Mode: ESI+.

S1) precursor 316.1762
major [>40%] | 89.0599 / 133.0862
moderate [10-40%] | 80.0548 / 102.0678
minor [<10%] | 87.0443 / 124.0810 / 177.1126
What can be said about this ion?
Tentative composition C15H26NO6+. (p = 0.62). Elutes at 283 s.
Annotated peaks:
177.1126 C8H17O4+
89.0599 C4H9O2+
87.0443 C4H7O2+

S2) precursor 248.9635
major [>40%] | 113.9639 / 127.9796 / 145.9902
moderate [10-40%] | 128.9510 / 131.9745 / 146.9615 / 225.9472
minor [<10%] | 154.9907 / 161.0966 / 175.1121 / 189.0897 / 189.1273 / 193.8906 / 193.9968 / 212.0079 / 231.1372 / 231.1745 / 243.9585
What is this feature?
Likely iron adduct ion: FeC5H9N2O4S+. (p = 0.75). Elutes at 44 s.

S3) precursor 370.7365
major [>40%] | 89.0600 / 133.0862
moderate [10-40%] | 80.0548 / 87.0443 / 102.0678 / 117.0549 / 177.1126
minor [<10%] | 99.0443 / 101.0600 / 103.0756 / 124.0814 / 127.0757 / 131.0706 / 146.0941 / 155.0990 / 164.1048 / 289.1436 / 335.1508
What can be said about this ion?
Low-mass fragments fit 131.0706 C6H11O3+, 117.0549 C5H9O3+, 89.0600 C4H9O2+, 87.0443 C4H7O2+. Elutes at 299 s.

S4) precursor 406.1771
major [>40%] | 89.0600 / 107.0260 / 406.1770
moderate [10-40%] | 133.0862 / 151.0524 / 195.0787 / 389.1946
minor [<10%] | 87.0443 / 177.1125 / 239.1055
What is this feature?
Low-mass fragments fit 89.0600 C4H9O2+. Elutes at 302 s.

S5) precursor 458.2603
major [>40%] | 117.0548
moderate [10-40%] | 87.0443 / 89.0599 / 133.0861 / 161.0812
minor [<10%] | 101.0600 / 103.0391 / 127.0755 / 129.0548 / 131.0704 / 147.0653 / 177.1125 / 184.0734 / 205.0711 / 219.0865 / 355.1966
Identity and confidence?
Tentatively COC(=O)CCOCCOCCOCCOCCOCCOCCOCC(=O)OC or a related isomer (C19H36O11, [M+NH4]+). Class: Carboxylic acids and derivatives. (p = 0.50). Elutes at 305 s.
Annotated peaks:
355.1966 C15H31O9+
219.0865 C9H15O6+
205.0711 C8H13O6+
161.0812 C7H13O4+
147.0653 C6H11O4+
129.0548 C6H9O3+
127.0755 C7H11O2+
117.0548 C5H9O3+
103.0391 C4H7O3+
89.0599 C4H9O2+
87.0443 C4H7O2+
Candidates, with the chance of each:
COC(=O)CCOCCOCCOCCOCCOCCOCCOCC(=O)OC as [M+NH4]+ 0.34
NOCCOCCOCCOCCOCCOCCOCCOCCOCCC(=O)O as [M+H]+ 0.16
COC(=O)CCOCCOCCOCCOCCOCCOCCOCCC(=O)O as [M+NH4]+ 0.03
not listed 0.47

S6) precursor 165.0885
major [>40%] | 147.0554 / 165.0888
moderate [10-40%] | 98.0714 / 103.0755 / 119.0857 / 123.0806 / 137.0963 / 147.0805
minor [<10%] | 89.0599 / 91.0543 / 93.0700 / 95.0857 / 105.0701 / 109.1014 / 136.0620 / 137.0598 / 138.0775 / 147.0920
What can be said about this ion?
Low-mass fragments fit 138.0775 C5H8N5+, 136.0620 C5H6N5+, 123.0806 C8H11O+, 109.1014 C8H13+, 103.0755 C5H11O2+, 98.0714 C4H8N3+, 95.0857 C7H11+, 93.0700 C7H9+, 91.0543 C7H7+, 89.0599 C4H9O2+. Elutes at 180 s.

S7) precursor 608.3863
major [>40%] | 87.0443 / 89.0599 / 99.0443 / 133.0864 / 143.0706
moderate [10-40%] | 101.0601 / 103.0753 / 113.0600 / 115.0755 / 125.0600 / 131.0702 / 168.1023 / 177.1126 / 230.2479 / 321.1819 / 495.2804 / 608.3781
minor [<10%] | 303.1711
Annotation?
Ion C26H58NO14+, likely [M+NH4]+ of C26H54O14; structure open. (p = 0.75). Elutes at 361 s.
Annotated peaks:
495.2804 C23H43O11+
230.2479 C14H32NO+
177.1126 C8H17O4+
168.1023 C9H14NO2+
143.0706 C7H11O3+
131.0702 C6H11O3+
125.0600 C7H9O2+
115.0755 C6H11O2+
113.0600 C6H9O2+
103.0753 C5H11O2+
101.0601 C5H9O2+
99.0443 C5H7O2+
89.0599 C4H9O2+
87.0443 C4H7O2+
Candidates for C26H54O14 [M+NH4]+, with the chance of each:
HO-PEG13-OH, OCCOCCOCCOCCOCCOCCOCCOCCOCCOCCOCCOCCOCCO 0.17
not listed 0.83

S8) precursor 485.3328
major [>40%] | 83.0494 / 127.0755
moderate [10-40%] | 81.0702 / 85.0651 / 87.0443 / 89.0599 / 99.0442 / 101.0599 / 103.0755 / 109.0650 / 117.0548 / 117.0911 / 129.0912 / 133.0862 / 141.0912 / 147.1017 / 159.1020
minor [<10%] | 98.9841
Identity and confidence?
Ion C23H49O10+, likely [M+H]+ of C23H48O10; structure open. Class: Organooxygen compounds. (p = 0.89). Elutes at 359 s.
Annotated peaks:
159.1020 C8H15O3+
147.1017 C7H15O3+
141.0912 C8H13O2+
129.0912 C7H13O2+
127.0755 C7H11O2+
117.0911 C6H13O2+
117.0548 C5H9O3+
109.0650 C7H9O+
103.0755 C5H11O2+
101.0599 C5H9O2+
99.0442 C5H7O2+
89.0599 C4H9O2+
87.0443 C4H7O2+
85.0651 C5H9O+
83.0494 C5H7O+
81.0702 C6H9+

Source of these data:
Source given for the study: environmental samples
Acquired on: Q Exactive
Material: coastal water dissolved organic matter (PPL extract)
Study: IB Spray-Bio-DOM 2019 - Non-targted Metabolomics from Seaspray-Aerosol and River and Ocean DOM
